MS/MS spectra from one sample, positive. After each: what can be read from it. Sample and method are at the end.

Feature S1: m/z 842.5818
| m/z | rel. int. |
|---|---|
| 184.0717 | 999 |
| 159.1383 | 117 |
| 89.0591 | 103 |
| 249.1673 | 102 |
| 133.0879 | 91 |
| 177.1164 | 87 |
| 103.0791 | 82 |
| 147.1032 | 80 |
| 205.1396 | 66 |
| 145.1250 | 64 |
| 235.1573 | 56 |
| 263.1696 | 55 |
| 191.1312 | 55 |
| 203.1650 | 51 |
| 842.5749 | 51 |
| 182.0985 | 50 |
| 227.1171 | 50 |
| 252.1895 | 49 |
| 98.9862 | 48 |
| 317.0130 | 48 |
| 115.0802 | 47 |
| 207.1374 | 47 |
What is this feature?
Ion formula probably C46H85NO10P+. A better scan would help confirm this. Estimated probability 0.72. Observed at 9.1 min.
Peak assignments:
m/z 207.1374 C13H19O2+
m/z 159.1383 C9H19O2+

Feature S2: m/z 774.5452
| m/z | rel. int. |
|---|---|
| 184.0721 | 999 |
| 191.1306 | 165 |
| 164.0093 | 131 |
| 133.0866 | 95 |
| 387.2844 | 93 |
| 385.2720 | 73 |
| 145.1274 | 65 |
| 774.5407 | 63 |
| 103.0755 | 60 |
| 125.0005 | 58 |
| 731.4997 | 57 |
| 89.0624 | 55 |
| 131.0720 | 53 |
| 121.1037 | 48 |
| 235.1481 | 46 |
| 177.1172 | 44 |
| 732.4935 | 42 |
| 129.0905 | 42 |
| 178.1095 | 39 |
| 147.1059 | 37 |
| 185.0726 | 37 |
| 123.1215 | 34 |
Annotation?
Ion formula probably C45H77NO7P+. Observed at 9.5 min.
Peak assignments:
m/z 774.5407 C45H77NO7P+ (precursor)
m/z 732.4935 C42H71NO7P+ (loss of C3H6)
m/z 731.4997 C43H72O7P+ (loss of C2H5N)
m/z 235.1481 C18H19+
m/z 191.1306 C12H17NO+•
m/z 164.0093 C4H7NO4P+
m/z 129.0905 C7H13O2+
m/z 103.0755 C5H11O2+

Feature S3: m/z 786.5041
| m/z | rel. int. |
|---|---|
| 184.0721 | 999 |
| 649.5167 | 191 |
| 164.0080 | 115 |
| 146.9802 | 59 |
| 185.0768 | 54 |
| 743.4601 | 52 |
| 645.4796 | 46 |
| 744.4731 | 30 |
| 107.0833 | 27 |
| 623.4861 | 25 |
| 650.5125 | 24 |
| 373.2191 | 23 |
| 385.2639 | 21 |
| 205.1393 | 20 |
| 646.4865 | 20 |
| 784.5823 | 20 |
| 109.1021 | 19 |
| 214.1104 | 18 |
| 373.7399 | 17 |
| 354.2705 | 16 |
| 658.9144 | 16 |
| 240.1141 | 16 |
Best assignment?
Ion formula probably C43H74NNaO8P+. Estimated probability 0.52. Observed at 10.0 min.
Peak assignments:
m/z 743.4601 C41H69NaO8P+ (loss of C2H5N)
m/z 649.5167 C41H70NaO4+
m/z 164.0080 C2H8NNaO4P+

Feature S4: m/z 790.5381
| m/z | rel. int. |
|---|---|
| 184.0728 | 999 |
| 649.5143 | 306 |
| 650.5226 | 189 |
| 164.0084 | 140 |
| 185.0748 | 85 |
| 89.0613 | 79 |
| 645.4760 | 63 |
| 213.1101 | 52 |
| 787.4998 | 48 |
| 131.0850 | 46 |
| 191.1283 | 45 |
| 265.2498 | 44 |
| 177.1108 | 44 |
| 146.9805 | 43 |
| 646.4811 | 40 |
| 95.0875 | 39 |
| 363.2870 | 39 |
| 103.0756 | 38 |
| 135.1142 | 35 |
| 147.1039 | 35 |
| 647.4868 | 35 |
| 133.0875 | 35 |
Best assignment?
Ion formula probably C45H77NO8P+. Class: Glycerophospholipids. A better scan would help confirm this. Estimated probability 0.73. Observed at 9.5 min.
Peak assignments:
m/z 191.1283 C9H19O4+
m/z 131.0850 C10H11+

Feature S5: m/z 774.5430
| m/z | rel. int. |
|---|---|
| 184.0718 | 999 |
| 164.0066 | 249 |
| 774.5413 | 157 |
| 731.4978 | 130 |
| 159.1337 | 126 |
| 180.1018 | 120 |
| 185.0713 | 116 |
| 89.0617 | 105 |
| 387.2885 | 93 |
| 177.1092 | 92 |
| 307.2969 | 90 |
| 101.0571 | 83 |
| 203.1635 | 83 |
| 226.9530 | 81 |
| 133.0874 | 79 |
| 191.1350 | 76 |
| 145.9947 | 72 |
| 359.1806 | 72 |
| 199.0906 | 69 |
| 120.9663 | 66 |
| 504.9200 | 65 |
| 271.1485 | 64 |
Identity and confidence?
Ion formula probably C45H77NO7P+. A better scan would help confirm this. Estimated probability 0.72. Observed at 9.7 min.
Peak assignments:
m/z 774.5413 C45H77NO7P+ (precursor)
m/z 731.4978 C43H72O7P+ (loss of C2H5N)
m/z 387.2885 C25H39O3+
m/z 359.1806 C28H23+
m/z 307.2969 C21H39O+
m/z 271.1485 C21H19+
m/z 203.1635 C11H23O3+
m/z 180.1018 C10H14NO2+

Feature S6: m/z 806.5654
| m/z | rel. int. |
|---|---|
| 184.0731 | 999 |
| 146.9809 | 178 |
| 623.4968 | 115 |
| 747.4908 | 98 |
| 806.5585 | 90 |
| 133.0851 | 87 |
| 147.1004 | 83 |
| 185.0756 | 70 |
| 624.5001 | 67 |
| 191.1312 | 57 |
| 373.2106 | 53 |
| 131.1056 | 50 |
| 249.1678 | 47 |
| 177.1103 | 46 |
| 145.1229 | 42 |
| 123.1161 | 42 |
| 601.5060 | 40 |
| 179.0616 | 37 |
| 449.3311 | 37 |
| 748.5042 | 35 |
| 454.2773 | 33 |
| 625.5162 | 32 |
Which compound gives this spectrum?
C46H81NO8P+; most likely C46H80NO8P as [M+H]+. No structure assigned. Estimated probability 0.88. Observed at 9.5 min.
Peak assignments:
m/z 806.5585 C46H81NO8P+ (precursor)
m/z 747.4908 C43H72O8P+ (loss of C3H9N)
m/z 373.2106 C19H34O5P+
m/z 249.1678 C12H25O5+
m/z 147.1004 C7H15O3+
m/z 145.1229 C8H17O2+
m/z 131.1056 C7H15O2+
m/z 123.1161 C9H15+

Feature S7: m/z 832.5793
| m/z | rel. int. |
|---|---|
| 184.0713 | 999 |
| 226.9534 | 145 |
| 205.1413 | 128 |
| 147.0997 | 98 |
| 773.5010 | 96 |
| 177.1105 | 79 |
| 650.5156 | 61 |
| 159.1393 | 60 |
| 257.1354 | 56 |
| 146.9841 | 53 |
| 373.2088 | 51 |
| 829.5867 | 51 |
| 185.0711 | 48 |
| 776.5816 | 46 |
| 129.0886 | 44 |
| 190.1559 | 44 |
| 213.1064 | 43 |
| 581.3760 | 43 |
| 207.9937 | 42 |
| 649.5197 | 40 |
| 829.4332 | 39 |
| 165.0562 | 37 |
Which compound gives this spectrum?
Ion formula C48H83NO8P+; adduct and structure open. A better scan would help confirm this. Observed at 9.9 min.

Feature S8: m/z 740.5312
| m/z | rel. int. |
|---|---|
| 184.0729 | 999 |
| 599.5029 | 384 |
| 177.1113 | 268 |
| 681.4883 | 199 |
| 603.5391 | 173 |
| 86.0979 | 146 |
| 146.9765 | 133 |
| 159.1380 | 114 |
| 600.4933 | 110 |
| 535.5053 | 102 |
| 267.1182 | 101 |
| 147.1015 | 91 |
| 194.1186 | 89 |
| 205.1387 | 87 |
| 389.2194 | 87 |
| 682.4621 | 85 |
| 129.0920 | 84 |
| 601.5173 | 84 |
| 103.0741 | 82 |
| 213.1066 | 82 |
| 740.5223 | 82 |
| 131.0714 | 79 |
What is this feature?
By mass alone: 159.1380 C9H19O2+, 147.1015 C7H15O3+. Observed at 9.7 min.

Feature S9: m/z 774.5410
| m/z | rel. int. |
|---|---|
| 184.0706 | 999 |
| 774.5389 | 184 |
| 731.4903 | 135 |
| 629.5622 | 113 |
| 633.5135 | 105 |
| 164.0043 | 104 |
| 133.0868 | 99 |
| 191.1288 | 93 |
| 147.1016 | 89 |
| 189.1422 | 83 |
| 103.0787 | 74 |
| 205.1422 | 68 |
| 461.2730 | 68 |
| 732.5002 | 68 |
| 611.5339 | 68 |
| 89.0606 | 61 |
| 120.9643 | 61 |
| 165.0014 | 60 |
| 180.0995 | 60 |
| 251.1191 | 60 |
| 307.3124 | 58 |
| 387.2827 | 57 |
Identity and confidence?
Ion formula probably C45H77NO7P+. Observed at 9.8 min.

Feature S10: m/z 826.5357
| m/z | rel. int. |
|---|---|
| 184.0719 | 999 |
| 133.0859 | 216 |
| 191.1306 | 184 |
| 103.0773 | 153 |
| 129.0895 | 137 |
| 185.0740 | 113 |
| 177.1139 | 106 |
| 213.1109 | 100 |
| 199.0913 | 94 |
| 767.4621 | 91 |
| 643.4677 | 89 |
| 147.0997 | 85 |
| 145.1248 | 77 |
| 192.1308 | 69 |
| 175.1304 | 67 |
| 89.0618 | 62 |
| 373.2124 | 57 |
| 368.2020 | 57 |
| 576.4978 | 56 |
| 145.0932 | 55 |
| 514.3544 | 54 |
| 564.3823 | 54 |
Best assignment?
Ion formula probably C48H77NO8P+. Class: Glycerophospholipids. Estimated probability 0.79. Observed at 9.2 min.
Peak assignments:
m/z 767.4621 C45H68O8P+ (loss of C3H9N)
m/z 576.4978 C36H66NO4+
m/z 564.3823 C32H55NO5P+
m/z 373.2124 C19H34O5P+
m/z 368.2020 C26H26NO+
m/z 213.1109 C11H17O4+
m/z 191.1306 C12H17NO+•

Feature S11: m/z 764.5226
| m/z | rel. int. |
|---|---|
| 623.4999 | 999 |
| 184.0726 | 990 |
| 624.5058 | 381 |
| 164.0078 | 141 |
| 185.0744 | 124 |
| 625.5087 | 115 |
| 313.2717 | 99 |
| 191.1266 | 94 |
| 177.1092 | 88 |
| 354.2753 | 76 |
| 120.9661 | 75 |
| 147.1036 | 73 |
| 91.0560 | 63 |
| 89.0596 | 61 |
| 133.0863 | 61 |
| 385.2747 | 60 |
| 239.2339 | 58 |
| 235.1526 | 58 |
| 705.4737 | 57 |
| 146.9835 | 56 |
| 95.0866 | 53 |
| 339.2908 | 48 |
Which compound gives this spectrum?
Ion formula C43H75NO8P+; adduct and structure open. Observed at 9.4 min.

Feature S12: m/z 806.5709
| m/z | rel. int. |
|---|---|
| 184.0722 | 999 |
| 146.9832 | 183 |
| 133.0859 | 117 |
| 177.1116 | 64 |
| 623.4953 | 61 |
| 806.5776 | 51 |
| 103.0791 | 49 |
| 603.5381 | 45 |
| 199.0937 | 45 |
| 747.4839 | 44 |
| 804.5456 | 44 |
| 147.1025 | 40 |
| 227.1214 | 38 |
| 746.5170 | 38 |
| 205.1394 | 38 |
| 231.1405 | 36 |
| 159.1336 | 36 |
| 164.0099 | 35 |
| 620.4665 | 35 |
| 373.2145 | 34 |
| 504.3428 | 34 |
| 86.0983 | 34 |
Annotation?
Ion formula probably C46H81NO8P+. Estimated probability 0.61. Observed at 9.8 min.
Peak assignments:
m/z 146.9832 C4H4O4P+

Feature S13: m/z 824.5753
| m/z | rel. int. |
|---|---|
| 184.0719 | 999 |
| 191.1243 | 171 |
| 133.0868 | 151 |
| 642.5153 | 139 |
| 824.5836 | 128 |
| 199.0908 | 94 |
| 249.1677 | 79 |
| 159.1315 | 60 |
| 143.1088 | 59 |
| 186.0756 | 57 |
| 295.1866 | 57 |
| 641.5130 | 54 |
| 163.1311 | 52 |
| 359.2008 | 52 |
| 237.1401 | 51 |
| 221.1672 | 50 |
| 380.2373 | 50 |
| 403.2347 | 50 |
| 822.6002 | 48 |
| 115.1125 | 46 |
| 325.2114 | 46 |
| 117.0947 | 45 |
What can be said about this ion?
Likely the lipid PC 38:5;O (C46H82NO9P, [M+H]+). Estimated probability 0.76. Observed at 9.5 min.
Peak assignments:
m/z 824.5836 C46H83NO9P+ (precursor)
m/z 380.2373 C28H30N+
m/z 359.2008 C25H27O2+
m/z 325.2114 C15H34O5P+
m/z 249.1677 C12H25O5+

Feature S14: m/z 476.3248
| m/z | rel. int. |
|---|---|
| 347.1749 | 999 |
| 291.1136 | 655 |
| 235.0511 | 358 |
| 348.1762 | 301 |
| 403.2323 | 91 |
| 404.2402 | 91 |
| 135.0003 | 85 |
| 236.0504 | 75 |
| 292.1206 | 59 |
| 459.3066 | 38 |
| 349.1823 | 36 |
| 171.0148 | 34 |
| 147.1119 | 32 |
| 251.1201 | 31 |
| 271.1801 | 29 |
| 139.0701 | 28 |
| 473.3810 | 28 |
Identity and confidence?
Tentatively bis(2,4-ditert-butylphenyl) hydrogen phosphite, CC(C)(C)c1ccc(OP(O)Oc2ccc(C(C)(C)C)cc2C(C)(C)C)c(C(C)(C)C)c1 (C28H43O3P, [M+NH4]+). Estimated probability 0.58. Observed at 9.7 min.
Peak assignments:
m/z 347.1749 C20H28O3P+
m/z 291.1136 C16H20O3P+
m/z 235.0511 C12H12O3P+
Ranked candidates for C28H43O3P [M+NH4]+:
0.58 bis(2,4-ditert-butylphenyl) hydrogen phosphite, CC(C)(C)c1ccc(OP(O)Oc2ccc(C(C)(C)C)cc2C(C)(C)C)c(C(C)(C)C)c1
0.42 none of these

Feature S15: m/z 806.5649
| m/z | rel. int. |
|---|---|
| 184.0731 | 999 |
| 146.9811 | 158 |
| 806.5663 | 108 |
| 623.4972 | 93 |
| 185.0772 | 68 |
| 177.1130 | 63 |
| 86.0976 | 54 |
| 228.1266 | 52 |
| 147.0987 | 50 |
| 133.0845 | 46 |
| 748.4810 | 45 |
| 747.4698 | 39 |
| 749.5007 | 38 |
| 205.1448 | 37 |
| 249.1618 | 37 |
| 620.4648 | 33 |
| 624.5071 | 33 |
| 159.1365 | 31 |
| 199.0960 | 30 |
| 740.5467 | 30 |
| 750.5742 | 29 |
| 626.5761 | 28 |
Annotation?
Likely the lipid PC 38:6 (C46H80NO8P, [M+H]+). Estimated probability 0.76. Observed at 9.5 min.

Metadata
Organism: Mus musculus
Mass spectrometer: maXis 4G
Study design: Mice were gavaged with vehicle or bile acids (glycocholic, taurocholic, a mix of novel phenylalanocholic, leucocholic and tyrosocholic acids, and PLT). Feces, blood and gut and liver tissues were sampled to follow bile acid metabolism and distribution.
Treatment: glycocholic acid gavage
Extract: methanol-water (7:3)
Material: gallbladder
Data set: Bile acids gavage experiment
Tags: bile acids, mice
